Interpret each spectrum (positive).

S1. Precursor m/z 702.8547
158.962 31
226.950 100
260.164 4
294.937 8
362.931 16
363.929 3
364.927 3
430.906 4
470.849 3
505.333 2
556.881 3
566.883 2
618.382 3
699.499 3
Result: Probably not a sample metabolite as such: salt cluster ion, C7H14O21P2Na9+. This scan alone may not settle the call. Confidence 0.80. tR 8.4 min.

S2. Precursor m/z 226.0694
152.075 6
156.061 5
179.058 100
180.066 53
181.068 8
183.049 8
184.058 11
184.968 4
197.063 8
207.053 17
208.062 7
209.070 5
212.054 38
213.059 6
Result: Probably not a sample metabolite as such: calcium adduct ion, CaC6H18O6+. Confidence 0.83. tR 3.7 min.

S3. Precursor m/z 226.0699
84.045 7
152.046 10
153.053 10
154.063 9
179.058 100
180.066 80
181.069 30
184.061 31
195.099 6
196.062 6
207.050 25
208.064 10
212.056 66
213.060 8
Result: Ion formula probably C10H12NO5+. Confidence 0.50. tR 3.7 min.
Peaks: 84.045 C4H6NO+; 153.053 C8H9O3+ (C2H3NO2 lost); 180.066 C9H10NO3+ (CH2O2 lost); 184.061 C8H10NO4+ (C2H2O lost); 196.062 C9H10NO4+ (CH2O lost); 212.056 C9H10NO5+ (CH2 lost)

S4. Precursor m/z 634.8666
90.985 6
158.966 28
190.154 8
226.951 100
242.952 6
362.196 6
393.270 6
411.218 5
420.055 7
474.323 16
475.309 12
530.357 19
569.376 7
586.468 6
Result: Reads as inorganic or metal-containing ion. This scan alone may not settle the call. Confidence 0.78. tR 8.2 min.

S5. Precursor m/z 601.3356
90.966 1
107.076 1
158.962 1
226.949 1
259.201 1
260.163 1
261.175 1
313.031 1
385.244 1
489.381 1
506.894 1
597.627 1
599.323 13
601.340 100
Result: Ion formula probably C32H50NaO9+. tR 7.2 min.

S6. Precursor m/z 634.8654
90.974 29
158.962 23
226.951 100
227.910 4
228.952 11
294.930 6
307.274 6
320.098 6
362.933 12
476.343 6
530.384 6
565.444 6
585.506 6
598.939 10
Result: Reads as inorganic or metal-containing ion. Confidence 0.80. tR 8.3 min.

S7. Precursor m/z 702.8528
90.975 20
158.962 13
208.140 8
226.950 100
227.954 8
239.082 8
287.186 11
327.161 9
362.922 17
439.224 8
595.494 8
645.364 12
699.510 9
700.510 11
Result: Probably not a sample metabolite as such: salt cluster ion, C7H14O21P2Na9+. This scan alone may not settle the call. Confidence 0.80. tR 8.4 min.

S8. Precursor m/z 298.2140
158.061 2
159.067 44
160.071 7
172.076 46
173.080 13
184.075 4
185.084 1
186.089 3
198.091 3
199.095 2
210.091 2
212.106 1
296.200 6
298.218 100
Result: [M+H]+ of C20H27NO; a weak lead is CCCCCCCCC=CCc1cc(=O)c2ccccc2[nH]1 or something close to it. Confidence 0.53. tR 4.7 min.
Ranked candidates for C20H27NO [M+H]+: CCCCCCCCC=CCc1cc(=O)c2ccccc2[nH]1 (0.53); 2-[(E)-dec-1-enyl]-1-methylquinolin-4-one, CCCCCCCCC=Cc1cc(=O)c2ccccc2n1C (0.06); 2-octyl-1-prop-1-enylquinolin-4-one, CC=Cn1c(CCCCCCCC)cc(=O)c2ccccc21 (0.04); other (0.37)
Peaks: 158.061 C10H8NO+; 172.076 C11H10NO+; 184.075 C12H10NO+; 198.091 C13H12NO+; 298.218 C20H28NO+ (precursor)

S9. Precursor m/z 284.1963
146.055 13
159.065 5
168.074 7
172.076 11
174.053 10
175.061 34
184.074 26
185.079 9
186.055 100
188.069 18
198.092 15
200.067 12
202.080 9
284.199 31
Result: Probably not a sample metabolite as such: calcium adduct ion, CaC13H30N3O+. Confidence 0.91. tR 4.7 min.

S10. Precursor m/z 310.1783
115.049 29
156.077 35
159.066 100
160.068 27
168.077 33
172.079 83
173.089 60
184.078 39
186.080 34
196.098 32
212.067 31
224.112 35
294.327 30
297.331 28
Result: Ion formula C18H25NNaO2+; adduct and structure open. This ion alone may not settle the call. Some main peaks are unassigned, so the spectrum may be mixed. tR 4.8 min.

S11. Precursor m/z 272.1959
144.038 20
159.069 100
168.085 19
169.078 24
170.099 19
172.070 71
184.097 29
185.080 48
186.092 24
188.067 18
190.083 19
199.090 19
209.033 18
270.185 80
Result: Probably not a sample metabolite as such: magnesium adduct ion, MgC13H27N3Na+. This scan alone may not settle the call. Confidence 0.70. tR 3.6 min.

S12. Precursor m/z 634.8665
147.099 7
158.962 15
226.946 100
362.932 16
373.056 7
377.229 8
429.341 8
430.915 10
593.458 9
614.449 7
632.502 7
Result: Reads as inorganic or metal-containing ion. Confidence 0.80. tR 8.3 min.

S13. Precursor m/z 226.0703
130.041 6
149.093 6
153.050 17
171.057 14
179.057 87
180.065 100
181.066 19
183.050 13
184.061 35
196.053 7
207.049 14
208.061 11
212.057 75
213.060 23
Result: Ion formula probably C10H12NO5+. Confidence 0.57. tR 3.7 min.
Peaks: 180.065 C9H10NO3+ (CH2O2 lost); 184.061 C8H10NO4+ (C2H2O lost); 208.061 C10H10NO4+ (H2O lost); 212.057 C9H10NO5+ (CH2 lost)

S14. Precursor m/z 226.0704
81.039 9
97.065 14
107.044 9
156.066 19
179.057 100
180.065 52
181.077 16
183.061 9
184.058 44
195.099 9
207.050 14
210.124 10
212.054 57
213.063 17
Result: Ion formula probably C10H12NO5+. Confidence 0.57. tR 3.8 min.
Peaks: 97.065 C6H9O+; 156.066 C7H10NO3+ (C3H2O2 lost); 180.065 C9H10NO3+ (CH2O2 lost); 212.054 C9H10NO5+ (CH2 lost)

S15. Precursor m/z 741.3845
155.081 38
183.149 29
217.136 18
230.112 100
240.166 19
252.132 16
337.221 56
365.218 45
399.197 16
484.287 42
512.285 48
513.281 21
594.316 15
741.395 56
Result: [M+H]+ of C36H52N8O9; a weak lead is CCC(C)C(NC(=O)C1CCCN1C(=O)CNC(=O)C1CCCN1C(=O)C(N)Cc1ccccc1)C(=O)N1CCCC1C(=O)NC(CC(N)=O)C(=O)O or something close to it. Confidence 0.53. tR 2.7 min.
Ranked candidates for C36H52N8O9 [M+H]+: CCC(C)C(NC(=O)C1CCCN1C(=O)CNC(=O)C1CCCN1C(=O)C(N)Cc1ccccc1)C(=O)N1CCCC1C(=O)NC(CC(N)=O)C(=O)O (0.53); CC(C)CC(NC(=O)C1CCCN1C(=O)CNC(=O)C1CCCN1C(=O)C(N)Cc1ccccc1)C(=O)N1CCCC1C(=O)NC(CC(N)=O)C(=O)O (in silico) (0.03); other (0.44)
Peaks: 155.081 C7H11N2O2+; 183.149 C10H19N2O+; 217.136 C13H17N2O+; 240.166 C7H22N5O4+; 741.395 C36H53N8O9+ (precursor)

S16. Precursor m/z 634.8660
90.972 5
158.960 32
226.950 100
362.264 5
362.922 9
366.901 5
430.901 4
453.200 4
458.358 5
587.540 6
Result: Reads as inorganic or metal-containing ion. Confidence 0.80. tR 8.4 min.

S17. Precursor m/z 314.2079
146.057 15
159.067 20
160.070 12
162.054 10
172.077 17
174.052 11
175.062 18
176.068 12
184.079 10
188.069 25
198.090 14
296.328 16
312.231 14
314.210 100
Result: Likely formula C20H27NO2 ([M+H]+, ion C20H28NO2+). tR 4.8 min.

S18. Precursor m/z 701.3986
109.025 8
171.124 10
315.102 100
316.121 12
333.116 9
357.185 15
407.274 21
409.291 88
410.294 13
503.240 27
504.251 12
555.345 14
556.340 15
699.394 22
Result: Ion formula probably C34H60NaO13+. What was isolated is the M+2 isotope of that ion. Confidence 0.68. tR 5.3 min.

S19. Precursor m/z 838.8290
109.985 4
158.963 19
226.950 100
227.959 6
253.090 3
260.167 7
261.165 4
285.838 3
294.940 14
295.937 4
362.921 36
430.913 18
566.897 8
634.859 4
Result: Probably not a sample metabolite as such: salt cluster ion, C9H8O17F12P2Na7+. Confidence 0.76. tR 8.5 min.

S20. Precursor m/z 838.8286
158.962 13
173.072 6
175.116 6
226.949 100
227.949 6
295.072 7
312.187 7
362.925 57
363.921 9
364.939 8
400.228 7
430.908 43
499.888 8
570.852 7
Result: Probably not a sample metabolite as such: salt cluster ion, C9H8O17F12P2Na7+. Confidence 0.76. tR 8.5 min.

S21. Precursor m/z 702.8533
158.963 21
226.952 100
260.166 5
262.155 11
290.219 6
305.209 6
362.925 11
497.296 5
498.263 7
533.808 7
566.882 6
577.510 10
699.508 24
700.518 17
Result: Probably not a sample metabolite as such: salt cluster ion, C7H14O21P2Na9+. This scan alone may not settle the call. Confidence 0.76. tR 8.3 min.

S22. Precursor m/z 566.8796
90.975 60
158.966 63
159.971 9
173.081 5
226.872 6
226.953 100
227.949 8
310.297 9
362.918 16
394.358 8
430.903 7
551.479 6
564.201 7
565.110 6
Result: Reads as inorganic or metal-containing ion. Confidence 0.80. tR 8.5 min.

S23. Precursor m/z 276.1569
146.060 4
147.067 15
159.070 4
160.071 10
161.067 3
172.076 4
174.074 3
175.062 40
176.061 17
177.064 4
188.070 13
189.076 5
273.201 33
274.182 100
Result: Likely formula C16H21NO3 ([M+H]+, ion C16H22NO3+). Some main peaks are unassigned, so the spectrum may be mixed. tR 4.4 min.

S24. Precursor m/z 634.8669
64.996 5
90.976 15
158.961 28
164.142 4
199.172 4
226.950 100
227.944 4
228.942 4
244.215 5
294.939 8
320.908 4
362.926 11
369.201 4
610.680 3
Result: Reads as inorganic or metal-containing ion. Confidence 0.80. tR 8.5 min.

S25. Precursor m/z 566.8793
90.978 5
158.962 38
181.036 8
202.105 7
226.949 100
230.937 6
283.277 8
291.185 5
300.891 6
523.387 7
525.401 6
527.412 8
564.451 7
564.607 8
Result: Reads as inorganic or metal-containing ion. Confidence 0.80. tR 8.3 min.

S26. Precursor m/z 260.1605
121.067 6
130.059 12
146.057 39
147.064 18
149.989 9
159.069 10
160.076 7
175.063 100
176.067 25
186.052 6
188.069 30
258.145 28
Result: Probably not a sample metabolite as such: calcium adduct ion, CaC14H24N2+. Confidence 0.55. tR 5.0 min.

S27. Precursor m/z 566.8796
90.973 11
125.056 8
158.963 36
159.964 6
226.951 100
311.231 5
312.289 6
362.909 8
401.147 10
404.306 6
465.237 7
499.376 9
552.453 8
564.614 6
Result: Reads as inorganic or metal-containing ion. Confidence 0.80. tR 8.3 min.

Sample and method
Sample origin: Pseudomonas aeruginosa
MS platform: microTOF LC
Genotype: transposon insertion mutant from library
Strain: PA14
Extract: ethyl acetate/methanol
Dataset: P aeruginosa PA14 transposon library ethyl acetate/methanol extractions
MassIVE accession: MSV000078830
